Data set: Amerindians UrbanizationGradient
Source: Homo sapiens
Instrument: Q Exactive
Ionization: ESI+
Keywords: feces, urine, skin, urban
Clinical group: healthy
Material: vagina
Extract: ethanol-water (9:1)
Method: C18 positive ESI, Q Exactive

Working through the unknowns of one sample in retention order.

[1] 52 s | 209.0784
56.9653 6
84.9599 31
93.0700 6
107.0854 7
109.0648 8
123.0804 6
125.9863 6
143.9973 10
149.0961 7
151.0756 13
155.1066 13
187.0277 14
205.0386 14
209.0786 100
Small ions: 107.0854 C8H11+, 93.0700 C7H9+.

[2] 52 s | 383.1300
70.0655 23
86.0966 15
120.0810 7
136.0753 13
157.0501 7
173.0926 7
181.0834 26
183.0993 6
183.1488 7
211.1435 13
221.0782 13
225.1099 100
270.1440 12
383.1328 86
Precursor loses C6H10O5 to 221.0782. Small ions: 120.0810 C8H10N+, 86.0966 C5H12N+, 70.0655 C4H8N+.

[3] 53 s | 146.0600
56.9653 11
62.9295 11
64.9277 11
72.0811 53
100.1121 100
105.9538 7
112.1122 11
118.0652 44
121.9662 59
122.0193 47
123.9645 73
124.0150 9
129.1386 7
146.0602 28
Ion formula probably C9H8NO+. Some main peaks are unassigned, so the spectrum may be mixed.

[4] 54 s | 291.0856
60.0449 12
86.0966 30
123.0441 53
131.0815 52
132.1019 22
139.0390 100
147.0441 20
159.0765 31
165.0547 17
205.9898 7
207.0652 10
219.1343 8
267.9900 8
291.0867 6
Small ions: 159.0765 C6H11N2O3+, 131.0815 C5H11N2O2+, 86.0966 C5H12N+, 60.0449 C2H6NO+.

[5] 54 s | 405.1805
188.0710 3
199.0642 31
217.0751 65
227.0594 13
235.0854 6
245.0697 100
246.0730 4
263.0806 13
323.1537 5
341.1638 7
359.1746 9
Formula candidates: C16H29N4O6S+, score 0.24.

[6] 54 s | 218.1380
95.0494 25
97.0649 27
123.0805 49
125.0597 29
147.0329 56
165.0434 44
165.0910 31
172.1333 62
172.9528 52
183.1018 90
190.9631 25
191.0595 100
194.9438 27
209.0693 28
Composition C10H20NO4+; not identified further.
Assigned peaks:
m/z 183.1018 C10H15O3+
m/z 172.1333 C9H18NO2+
m/z 165.0910 C10H13O2+
m/z 125.0597 C7H9O2+
m/z 123.0805 C8H11O+
m/z 97.0649 C6H9O+
m/z 95.0494 C6H7O+

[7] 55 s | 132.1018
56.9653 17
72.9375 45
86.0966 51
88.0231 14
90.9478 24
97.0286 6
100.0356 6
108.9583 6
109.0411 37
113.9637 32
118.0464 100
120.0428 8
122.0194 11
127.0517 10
Likely formula C6H13NO2 ([M+H]+, ion C6H14NO2+). Some main peaks are unassigned, so the spectrum may be mixed.

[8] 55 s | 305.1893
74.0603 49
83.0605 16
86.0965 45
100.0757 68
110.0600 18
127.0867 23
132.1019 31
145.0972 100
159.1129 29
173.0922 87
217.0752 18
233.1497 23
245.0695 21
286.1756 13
Small ions: 173.0922 C7H13N2O3+, 145.0972 C6H13N2O2+, 86.0965 C5H12N+, 83.0605 C4H7N2+, 74.0603 C3H8NO+. Formula candidates: C14H29N2O3S+, score 0.40.
